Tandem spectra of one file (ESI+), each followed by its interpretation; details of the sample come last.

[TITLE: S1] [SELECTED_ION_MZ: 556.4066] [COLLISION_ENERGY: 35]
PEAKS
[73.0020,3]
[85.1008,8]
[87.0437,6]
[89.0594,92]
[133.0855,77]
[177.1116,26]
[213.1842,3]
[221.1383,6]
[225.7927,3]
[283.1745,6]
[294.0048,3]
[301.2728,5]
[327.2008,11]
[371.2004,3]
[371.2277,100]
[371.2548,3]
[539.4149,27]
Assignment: Tentative composition C27H58NO10+. A better scan would help confirm this. RT 29 s.
Annotated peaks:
- 371.2277 C16H35O9+
- 327.2008 C14H31O8+
- 301.2728 C18H37O3+
- 283.1745 C12H27O7+
- 221.1383 C10H21O5+
- 177.1116 C8H17O4+
- 89.0594 C4H9O2+
- 87.0437 C4H7O2+
- 85.1008 C6H13+
Ranked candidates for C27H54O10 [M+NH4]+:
- CCCCCCCCCCCOCCOCCOCCOCCOCCOCCOCCOCC(=O)O 0.28
- none of these 0.72

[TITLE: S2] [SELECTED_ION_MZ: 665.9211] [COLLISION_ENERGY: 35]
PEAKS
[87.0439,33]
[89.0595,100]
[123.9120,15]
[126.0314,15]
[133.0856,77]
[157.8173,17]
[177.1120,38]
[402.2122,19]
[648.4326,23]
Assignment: Low-mass fragments fit 89.0595 C4H9O2+, 87.0439 C4H7O2+. Possible markers: 89.0595 (polyethylene glycol unit). Formula: undetermined. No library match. RT 31 s.

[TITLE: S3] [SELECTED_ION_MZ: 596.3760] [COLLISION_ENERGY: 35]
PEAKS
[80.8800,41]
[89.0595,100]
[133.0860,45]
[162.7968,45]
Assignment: Tentative composition C32H54NO9+. A better scan would help confirm this. RT 29 s.

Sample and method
Sample origin: Homo sapiens
Mass spectrometer: Obitrap ID-X Tribrid
This injection: clinical group: deceased body donor; time: 219 days post-mortem; decomposition stage: Skeletonised; method: reversed-phase C18, positive ESI, lipidomics; material: tibial bone
Data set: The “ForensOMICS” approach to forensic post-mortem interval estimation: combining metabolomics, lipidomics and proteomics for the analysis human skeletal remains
